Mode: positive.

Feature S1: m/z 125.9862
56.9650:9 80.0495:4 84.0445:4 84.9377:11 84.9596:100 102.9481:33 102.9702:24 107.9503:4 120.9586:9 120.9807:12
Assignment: Likely inorganic or metal-containing ion. Confidence 0.80. Elutes at 18.9 min.

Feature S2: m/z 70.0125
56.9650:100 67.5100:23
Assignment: Likely inorganic or metal-containing ion. A better scan would help confirm this. Confidence 0.78. Elutes at 18.9 min.

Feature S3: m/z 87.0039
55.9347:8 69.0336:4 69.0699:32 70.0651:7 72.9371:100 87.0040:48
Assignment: Not annotated. Elutes at 18.9 min.

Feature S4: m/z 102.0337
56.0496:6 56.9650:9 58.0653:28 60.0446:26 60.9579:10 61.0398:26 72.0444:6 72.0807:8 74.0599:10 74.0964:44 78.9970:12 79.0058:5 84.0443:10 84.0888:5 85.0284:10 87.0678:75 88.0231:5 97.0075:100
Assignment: No confident match or formula. Elutes at 18.9 min.

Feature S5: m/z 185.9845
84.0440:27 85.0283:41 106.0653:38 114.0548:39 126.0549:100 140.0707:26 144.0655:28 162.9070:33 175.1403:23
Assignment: Unassigned. Elutes at 18.9 min.

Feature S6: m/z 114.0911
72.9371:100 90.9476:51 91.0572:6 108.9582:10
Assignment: Ion formula probably C6H12NO+. Much of the strong signal is not assigned to this ion. Elutes at 18.9 min.

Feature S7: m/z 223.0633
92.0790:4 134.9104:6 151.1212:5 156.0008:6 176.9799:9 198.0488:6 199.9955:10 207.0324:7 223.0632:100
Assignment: Likely siloxane background ion. A better scan would help confirm this. Confidence 0.93. Elutes at 19.0 min.

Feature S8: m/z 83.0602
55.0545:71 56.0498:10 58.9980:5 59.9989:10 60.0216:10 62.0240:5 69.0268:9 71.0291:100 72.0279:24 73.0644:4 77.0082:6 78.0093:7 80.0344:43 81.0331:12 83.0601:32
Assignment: Likely formula C4H6N2 ([M+H]+, ion C4H7N2+). Much of the strong signal is not assigned to this ion. Elutes at 19.0 min.

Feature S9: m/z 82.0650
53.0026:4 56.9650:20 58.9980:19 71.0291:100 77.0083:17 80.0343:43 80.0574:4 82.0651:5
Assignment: Ion formula C5H8N+; adduct and structure open. This ion alone may not settle the call. Much of the strong signal is not assigned to this ion. Elutes at 19.0 min.

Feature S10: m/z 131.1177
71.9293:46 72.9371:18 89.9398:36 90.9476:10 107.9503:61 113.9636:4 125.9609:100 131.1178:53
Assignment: Ion formula C6H15N2O+; adduct and structure open. Much of the strong signal is not assigned to this ion. Elutes at 19.0 min.

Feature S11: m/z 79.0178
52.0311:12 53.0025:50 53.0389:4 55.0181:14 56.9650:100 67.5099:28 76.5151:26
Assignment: Ion formula C5H3O+; adduct and structure open. May be an in-source fragment. Elutes at 19.0 min.

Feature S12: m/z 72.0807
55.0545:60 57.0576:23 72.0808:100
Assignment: Likely formula C4H9N ([M+H]+, ion C4H10N+). Confidence 0.92. Elutes at 19.0 min.
Peak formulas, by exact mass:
m/z 55.0545 C4H7+ (loss of NH3)
m/z 72.0808 C4H10N+ (precursor)
Structure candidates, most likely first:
Pyrrolidine, C1CCNC1 as [M+H]+ 0.12
1-amino-2-methylpropan-2-ol, CC(C)(O)CN as [M+H-H2O]+ 0.05
other 0.83

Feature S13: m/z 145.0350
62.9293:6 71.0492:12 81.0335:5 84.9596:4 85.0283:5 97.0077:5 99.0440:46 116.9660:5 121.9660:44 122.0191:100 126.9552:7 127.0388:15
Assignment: Small ions: 99.0440 C5H7O2+, 71.0492 C4H7O+. Elutes at 19.0 min.

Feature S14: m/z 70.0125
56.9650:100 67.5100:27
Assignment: Likely inorganic or metal-containing ion. A better scan would help confirm this. Confidence 0.78. Elutes at 19.0 min.

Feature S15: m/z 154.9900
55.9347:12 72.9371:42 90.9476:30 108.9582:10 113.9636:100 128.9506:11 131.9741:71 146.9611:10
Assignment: Likely inorganic or metal-containing ion. Confidence 0.80. Elutes at 19.0 min.

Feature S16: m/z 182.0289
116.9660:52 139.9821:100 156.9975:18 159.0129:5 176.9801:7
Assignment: Likely inorganic or metal-containing ion. Confidence 0.80. Elutes at 19.1 min.

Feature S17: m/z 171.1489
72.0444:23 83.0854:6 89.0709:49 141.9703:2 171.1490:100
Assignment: Likely formula C9H18N2O ([M+H]+, ion C9H19N2O+). Confidence 0.89. Elutes at 19.1 min.
Peak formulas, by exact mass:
m/z 72.0444 C3H6NO+ (loss of C6H13N)
m/z 83.0854 C6H11+ (loss of C3H8N2O)
m/z 89.0709 C3H9N2O+ (loss of C6H10)
m/z 171.1490 C9H19N2O+ (precursor)
Structure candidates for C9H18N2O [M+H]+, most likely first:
3-Cyclohexyl-1,1-dimethylurea, CN(C)C(=O)NC1CCCCC1 0.28
other 0.72

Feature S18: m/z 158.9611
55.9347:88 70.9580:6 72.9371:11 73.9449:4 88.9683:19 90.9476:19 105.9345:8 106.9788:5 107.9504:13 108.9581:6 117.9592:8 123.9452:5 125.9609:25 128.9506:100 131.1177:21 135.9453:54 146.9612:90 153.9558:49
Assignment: Likely inorganic or metal-containing ion. Confidence 0.80. Elutes at 19.1 min.

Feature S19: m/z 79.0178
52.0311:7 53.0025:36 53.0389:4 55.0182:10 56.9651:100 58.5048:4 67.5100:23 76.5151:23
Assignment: Ion formula C5H3O+; adduct and structure open. May be an in-source fragment. Elutes at 19.1 min.

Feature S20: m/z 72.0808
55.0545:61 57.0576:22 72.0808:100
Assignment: Likely formula C4H9N ([M+H]+, ion C4H10N+). Confidence 0.92. Elutes at 19.1 min.
Peak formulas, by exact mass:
m/z 55.0545 C4H7+ (loss of NH3)
m/z 72.0808 C4H10N+ (precursor)
Structure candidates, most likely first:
Pyrrolidine, C1CCNC1 as [M+H]+ 0.12
1-amino-2-methylpropan-2-ol, CC(C)(O)CN as [M+H-H2O]+ 0.05
other 0.83

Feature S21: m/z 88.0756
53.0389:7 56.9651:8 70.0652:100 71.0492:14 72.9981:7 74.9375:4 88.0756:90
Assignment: Ion formula probably C4H10NO+. May be an in-source fragment. Confidence 0.79. Elutes at 19.1 min.
Peak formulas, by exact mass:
m/z 53.0389 C4H5+ (loss of H2O + NH3)
m/z 70.0652 C4H8N+ (loss of H2O)
m/z 71.0492 C4H7O+ (loss of NH3)
m/z 88.0756 C4H10NO+ (precursor)

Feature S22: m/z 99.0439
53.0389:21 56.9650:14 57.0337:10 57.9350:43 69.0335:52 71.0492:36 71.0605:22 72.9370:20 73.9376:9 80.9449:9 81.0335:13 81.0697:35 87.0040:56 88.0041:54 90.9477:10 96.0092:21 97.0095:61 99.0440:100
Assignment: Ion formula probably C5H7O2+. Elutes at 19.1 min.

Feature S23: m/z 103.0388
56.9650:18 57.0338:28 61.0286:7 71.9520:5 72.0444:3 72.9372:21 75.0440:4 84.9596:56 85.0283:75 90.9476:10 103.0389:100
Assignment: Likely formula C4H6O3 ([M+H]+, ion C4H7O3+). Elutes at 19.1 min.

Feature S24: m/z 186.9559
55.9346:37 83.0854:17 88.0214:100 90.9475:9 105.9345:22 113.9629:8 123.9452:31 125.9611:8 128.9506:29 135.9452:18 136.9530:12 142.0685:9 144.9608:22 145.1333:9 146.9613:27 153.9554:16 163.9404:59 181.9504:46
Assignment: Likely inorganic or metal-containing ion. Confidence 0.80. Elutes at 19.1 min.

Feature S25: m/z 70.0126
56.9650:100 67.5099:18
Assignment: Likely inorganic or metal-containing ion. A better scan would help confirm this. Confidence 0.78. Elutes at 19.1 min.

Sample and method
Organism: Homo sapiens
Material: stool
Extract: wet
Treatment: omnivore diet
Method: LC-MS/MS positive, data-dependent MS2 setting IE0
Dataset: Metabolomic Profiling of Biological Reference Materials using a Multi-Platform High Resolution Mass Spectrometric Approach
